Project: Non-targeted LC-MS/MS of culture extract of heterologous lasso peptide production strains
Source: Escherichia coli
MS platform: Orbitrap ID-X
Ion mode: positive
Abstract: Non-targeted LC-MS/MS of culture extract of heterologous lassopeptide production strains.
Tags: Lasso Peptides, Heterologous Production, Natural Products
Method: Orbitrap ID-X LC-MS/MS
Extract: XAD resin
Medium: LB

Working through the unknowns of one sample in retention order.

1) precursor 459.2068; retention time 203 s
strong (>30%): 70.065 [C4H8N+] 217.134 [C13H17N2O+]
medium (5-30%): 167.082 [C8H11N2O2+]
weak (<5%): 86.096 [C5H12N+] 120.081 213.124
Call: Ion formula probably C23H31N4O4S+. (p = 0.56)

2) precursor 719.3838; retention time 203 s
strong (>30%): 229.155 [C11H21N2O3+] 360.195
medium (5-30%): 104.053 [C4H10NS+] 181.098 [C9H13N2O2+] 201.106 [C9H17N2OS+] 229.101
weak (<5%): 86.097 217.134 [C13H17N2O+] 245.129 342.185
Call: C32H59N6O8S2+; most likely C16H29N3O4S as [2M+H]+. No structure assigned. Another ion of the same compound would help confirm this. (p = 0.75)

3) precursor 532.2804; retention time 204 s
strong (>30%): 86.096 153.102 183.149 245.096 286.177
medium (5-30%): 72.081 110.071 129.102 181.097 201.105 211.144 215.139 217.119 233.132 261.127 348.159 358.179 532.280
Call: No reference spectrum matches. No formula scored well. By mass alone: 153.102 C8H13N2O+, 129.102 C6H13N2O+, 110.071 C5H8N3+, 86.096 C5H12N+, 72.081 C4H10N+. Possible markers: 110.071 (histidine immonium), 86.096 (leucine or isoleucine immonium).

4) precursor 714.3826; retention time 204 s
strong (>30%): 183.149 [C10H19N2O+] 244.129 [C10H18N3O4+]
medium (5-30%): 84.081 [C5H10N+] 147.076 [C5H11N2O3+] 211.144 [C11H19N2O2+] 233.129 [C13H17N2O2+] 471.260 504.244 [C24H34N5O7+] 714.380 [C35H52N7O9+ (precursor)]
weak (<5%): 86.096 130.050 227.103 [C10H15N2O4+] 261.124 308.197 331.161 332.164 407.193 443.265
Call: Ion formula probably C35H52N7O9+. (p = 0.51)

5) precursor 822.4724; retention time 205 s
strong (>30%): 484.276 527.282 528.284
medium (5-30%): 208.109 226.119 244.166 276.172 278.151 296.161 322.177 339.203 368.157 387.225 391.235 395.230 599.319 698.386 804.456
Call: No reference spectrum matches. No formula scored well.

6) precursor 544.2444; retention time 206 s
strong (>30%): 191.082 [C10H11N2O2+] 233.132 356.128 [C15H22N3O5S+]
medium (5-30%): 84.081 [C5H10N+] 86.096 [C5H12N+] 129.102 [C6H13N2O+] 166.053 [C5H12NO3S+] 169.134 [C9H17N2O+] 181.097 [C9H13N2O2+] 207.101 [C10H13N3O2+•] 209.093 [C10H13N2O3+] 244.130 [C10H18N3O4+] 261.127 272.161 [C12H22N3O4+] 292.130 [C14H18N3O4+] 336.160 377.219 [C19H29N4O4+] 441.217 [C20H33N4O5S+]
Call: C23H38N5O8S+; most likely C23H37N5O8S as [M+H]+. No structure assigned. (p = 0.72)

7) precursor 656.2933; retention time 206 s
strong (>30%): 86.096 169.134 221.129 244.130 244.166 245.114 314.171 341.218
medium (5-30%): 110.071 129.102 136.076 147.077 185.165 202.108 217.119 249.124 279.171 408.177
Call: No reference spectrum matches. No formula scored well. By mass alone: 169.134 C9H17N2O+, 147.077 C5H11N2O3+, 136.076 C8H10NO+, 129.102 C6H13N2O+, 110.071 C5H8N3+, 86.096 C5H12N+. Possible markers: 136.076 (tyrosine immonium), 86.096 (leucine or isoleucine immonium).

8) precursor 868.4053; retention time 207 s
strong (>30%): 227.103 [C10H15N2O4+] 296.124 296.161 324.156 522.219 670.339
medium (5-30%): 195.113 [C10H15N2O2+] 199.108 [C9H15N2O3+] 216.098 [C8H14N3O4+] 278.114 340.187 [C16H26N3O5+] 393.178 409.245 437.240 494.225 551.282 607.309 635.302
Call: Ion formula probably C37H58N9O15+. This scan alone may not settle the call. (p = 0.77)

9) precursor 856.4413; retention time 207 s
strong (>30%): 284.125 369.214 397.209 643.330
medium (5-30%): 155.082 [C7H11N2O2+] 186.124 [C8H16N3O2+] 256.130 300.156 468.282 496.277 610.320 709.386 856.440 [C37H62N9O14+ (precursor)]
weak (<5%): 127.087 [C6H11N2O+] 185.165 197.129 [C10H17N2O2+] 247.129 497.236
Call: C37H62N9O14+; most likely C37H61N9O14 as [M+H]+. No structure assigned. Class: Carboxylic acids and derivatives. (p = 0.82).
Candidates for C37H61N9O14 [M+H]+, with the chance of each: CCC(C)C(NC(=O)C(CCC(=O)O)NC(=O)CNC(=O)C1CCCN1C(=O)C(NC(=O)C(N)CC(N)=O)C(C)C)C(=O)NC(C(=O)NC(CCC(=O)O)C(=O)O)C(C)C (in silico) 0.07 | CC(C)CC(NC(=O)C(CCC(=O)O)NC(=O)CNC(=O)C1CCCN1C(=O)C(NC(=O)C(N)CC(N)=O)C(C)C)C(=O)NC(C(=O)NC(CCC(=O)O)C(=O)O)C(C)C (in silico) 0.04 | none of these 0.89

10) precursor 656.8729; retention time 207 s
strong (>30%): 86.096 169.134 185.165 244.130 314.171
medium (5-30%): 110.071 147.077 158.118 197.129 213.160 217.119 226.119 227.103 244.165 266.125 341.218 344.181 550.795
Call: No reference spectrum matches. No formula scored well. By mass alone: 169.134 C9H17N2O+, 158.118 C8H16NO2+, 147.077 C5H11N2O3+, 110.071 C5H8N3+, 86.096 C5H12N+. Possible markers: 110.071 (histidine immonium), 86.096 (leucine or isoleucine immonium).

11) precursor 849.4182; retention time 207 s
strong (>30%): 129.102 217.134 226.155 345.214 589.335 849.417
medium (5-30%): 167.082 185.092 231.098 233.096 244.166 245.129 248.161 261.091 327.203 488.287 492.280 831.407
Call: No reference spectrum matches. No formula scored well. By mass alone: 167.082 C8H11N2O2+, 129.102 C6H13N2O+.

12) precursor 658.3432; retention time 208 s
strong (>30%): 127.086 [C6H11N2O+] 183.149 [C10H19N2O+] 245.114 357.250 [C17H33N4O4+]
medium (5-30%): 129.102 [C6H13N2O+] 147.113 [C6H15N2O2+] 155.081 [C7H11N2O2+] 158.118 [C8H16NO2+] 211.144 [C11H19N2O2+] 252.135 [C12H18N3O3+] 260.197 [C12H26N3O3+] 283.141 [C12H19N4O4+] 284.140 [C16H18N3O2+] 297.157 [C13H21N4O4+] 351.203 [C17H27N4O4+] 386.242 396.226 414.236 [C18H32N5O6+]
Call: C28H48N7O11+; most likely C28H47N7O11 as [M+H]+. No structure assigned. This scan alone may not settle the call. (p = 0.84)

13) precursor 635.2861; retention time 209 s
strong (>30%): 244.130 [C10H18N3O4+] 341.182 [C15H25N4O5+] 342.185
medium (5-30%): 98.060 [C5H8NO+] 147.077 [C5H11N2O3+] 203.118 [C12H15N2O+] 245.133 267.117 268.120 [C14H14N5O+] 328.166 329.169 [C19H25N2OS+] 393.168
weak (<5%): 126.055 [C6H8NO2+] 130.050 [C5H8NO3+] 204.122 295.112 296.114 392.164
Call: C29H43N6O8S+; most likely C29H42N6O8S as [M+H]+. No structure assigned. (p = 0.77).
Candidates for C29H42N6O8S [M+H]+, with the chance of each: CS(=O)CCC(N)C(=O)NC(Cc1ccccc1)C(=O)N1CCCC1C(=O)N1CCCC1C(=O)NC(CCC(N)=O)C(=O)O (in silico) 0.10 | none of these 0.90

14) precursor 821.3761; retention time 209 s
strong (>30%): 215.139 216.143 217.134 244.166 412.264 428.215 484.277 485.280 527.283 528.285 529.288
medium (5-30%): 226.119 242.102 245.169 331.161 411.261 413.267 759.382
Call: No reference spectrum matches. No formula scored well.

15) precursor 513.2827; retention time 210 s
strong (>30%): 70.065 [C4H8N+] 229.155 [C11H21N2O3+]
medium (5-30%): 72.081 [C4H10N+] 156.077 [C6H10N3O2+] 158.093 [C6H12N3O2+] 186.088 [C7H12N3O3+] 226.119 [C10H16N3O3+] 268.130 [C12H18N3O4+] 285.157 [C12H21N4O4+]
weak (<5%): 86.097 110.071 141.066 [C6H9N2O2+] 183.150 267.146
Call: Ion formula probably C26H37N6O5+. (p = 0.51)

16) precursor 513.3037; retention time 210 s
strong (>30%): 70.065 [C4H8N+] 229.155 [C11H21N2O3+]
medium (5-30%): 72.081 [C4H10N+] 158.092 [C6H12N3O2+] 186.088 [C7H12N3O3+] 226.119 [C10H16N3O3+] 268.130 [C12H18N3O4+] 285.156 [C12H21N4O4+]
weak (<5%): 141.066 [C6H9N2O2+] 156.077 183.149 267.146
Call: Ion formula probably C23H41N6O7+. (p = 0.59)

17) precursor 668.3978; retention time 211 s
strong (>30%): 86.096 [C5H12N+] 183.150 [C10H19N2O+] 211.145 [C11H19N2O2+] 248.125 459.265 556.318
medium (5-30%): 98.060 [C5H8NO+] 126.055 [C6H8NO2+] 147.077 [C5H11N2O3+] 184.153 212.148 249.128 308.198 [C16H26N3O3+] 309.201 410.249 [C17H36N3O8+] 422.286 458.262 [C20H36N5O7+] 555.315 [C25H43N6O8+]
Call: Composition C31H54N7O9+; not identified further. Class: Polypeptides. (p = 1.00)

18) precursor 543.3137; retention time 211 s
strong (>30%): 226.119 [C10H16N3O3+] 343.198 [C15H27N4O5+]
medium (5-30%): 72.081 [C4H10N+] 86.096 [C5H12N+] 115.087 [C5H11N2O+] 173.129 [C8H17N2O2+] 198.124 [C9H16N3O2+] 200.140 [C9H18N3O2+] 203.103 [C8H15N2O4+] 228.135 [C10H18N3O3+] 229.119 [C10H17N2O4+] 229.155 [C11H21N2O3+] 244.130 [C10H18N3O4+] 246.145 [C10H20N3O4+] 326.171 [C15H24N3O5+] 330.167 [C14H24N3O6+] 331.168 341.219
Call: Ion formula probably C24H43N6O8+. (p = 0.78).
Candidates for C24H42N6O8 [M+H]+, with the chance of each: CC(C)CC(NC(=O)C1CCCN1C(=O)C(NC(=O)C(N)C(C)C)C(C)O)C(=O)NC(CC(N)=O)C(=O)O 0.05 | CCC(C)C(NC(=O)C1CCCN1C(=O)C(CC(N)=O)NC(=O)C(N)CC(C)C)C(=O)NC(CO)C(=O)O 0.04 | CC(C)CC(NC(=O)C1CCCN1C(=O)C(N)CCC(N)=O)C(=O)NC(CO)C(=O)NC(C(=O)O)C(C)C 0.03 | CCC(C)C(NC(=O)C1CCCN1C(=O)C(CC(C)C)NC(=O)C(N)CO)C(=O)NC(CC(N)=O)C(=O)O (in silico) 0.03 | none of these 0.85

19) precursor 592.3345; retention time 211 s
strong (>30%): 183.149 [C10H19N2O+] 211.144 [C11H19N2O2+] 316.187 [C14H26N3O5+] 330.203 [C15H28N3O5+]
medium (5-30%): 86.096 [C5H12N+] 136.076 [C8H10NO+] 233.150 [C10H21N2O4+] 235.144 [C13H19N2O2+] 249.160 [C14H21N2O2+] 312.192 [C15H26N3O4+]
weak (<5%): 215.139 [C10H19N2O3+] 217.134 219.134 245.129 263.139 277.155 298.176 364.187
Call: C29H46N5O8+; most likely C29H45N5O8 as [M+H]+. No structure assigned. This scan alone may not settle the call. (p = 0.88)

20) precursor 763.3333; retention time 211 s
strong (>30%): 212.055 [C9H10NO5+] 244.166 [C11H22N3O3+] 345.112 699.333 [C34H47N6O10+ (loss of CH4OS)] 763.331 [C35H51N6O11S+ (precursor)]
medium (5-30%): 84.081 [C5H10N+] 129.102 [C6H13N2O+] 130.086 [C6H12NO2+] 147.113 [C6H15N2O2+] 184.060 [C8H10NO4+] 217.134 [C13H17N2O+] 226.155 [C11H20N3O2+] 276.054 309.108 [C14H17N2O6+] 373.107 428.183 488.285 492.180 [C23H30N3O7S+]
Call: Ion formula probably C35H51N6O11S+. (p = 0.67)

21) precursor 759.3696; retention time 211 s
strong (>30%): 217.137 [C10H21N2OS+] 340.133 425.222 510.237
medium (5-30%): 86.096 [C5H12N+] 104.053 [C4H10NS+] 133.061 [C4H9N2O3+] 181.097 199.108 201.106 209.092 229.101 358.143 402.235 453.217 609.306 627.316 759.370 [C32H55N8O11S+ (precursor)]
Call: Ion formula probably C32H55N8O11S+. (p = 0.64).
Candidates for C32H54N8O11S [M+H]+, with the chance of each: CSCCC(NC(=O)C1CCCN1C(=O)C(N)CCC(=O)O)C(=O)NC(CC(C)C)C(=O)NCC(=O)NC(C(=O)NC(CC(N)=O)C(=O)O)C(C)C (in silico) 0.16 | none of these 0.84

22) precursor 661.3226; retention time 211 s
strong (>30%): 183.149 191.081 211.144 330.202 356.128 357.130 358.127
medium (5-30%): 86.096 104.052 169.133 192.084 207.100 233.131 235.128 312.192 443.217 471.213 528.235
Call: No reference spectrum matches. No formula scored well. By mass alone: 86.096 C5H12N+. Possible markers: 86.096 (leucine or isoleucine immonium).

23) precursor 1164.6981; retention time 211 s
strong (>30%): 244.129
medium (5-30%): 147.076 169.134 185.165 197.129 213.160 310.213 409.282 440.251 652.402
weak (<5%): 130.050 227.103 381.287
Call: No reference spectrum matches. No formula scored well. By mass alone: 169.134 C9H17N2O+, 147.076 C5H11N2O3+.

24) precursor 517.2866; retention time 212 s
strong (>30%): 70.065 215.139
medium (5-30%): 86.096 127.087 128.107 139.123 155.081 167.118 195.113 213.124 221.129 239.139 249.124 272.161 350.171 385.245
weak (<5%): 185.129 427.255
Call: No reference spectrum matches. No formula scored well. By mass alone: 167.118 C9H15N2O+, 155.081 C7H11N2O2+, 139.123 C8H15N2+, 128.107 C7H14NO+, 127.087 C6H11N2O+, 86.096 C5H12N+, 70.065 C4H8N+. Possible markers: 70.065 (proline immonium).

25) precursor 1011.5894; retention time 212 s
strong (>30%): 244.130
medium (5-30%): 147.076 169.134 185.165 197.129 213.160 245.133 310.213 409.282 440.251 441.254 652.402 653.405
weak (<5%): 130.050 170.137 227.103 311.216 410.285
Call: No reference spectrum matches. No formula scored well. By mass alone: 169.134 C9H17N2O+, 147.076 C5H11N2O3+.
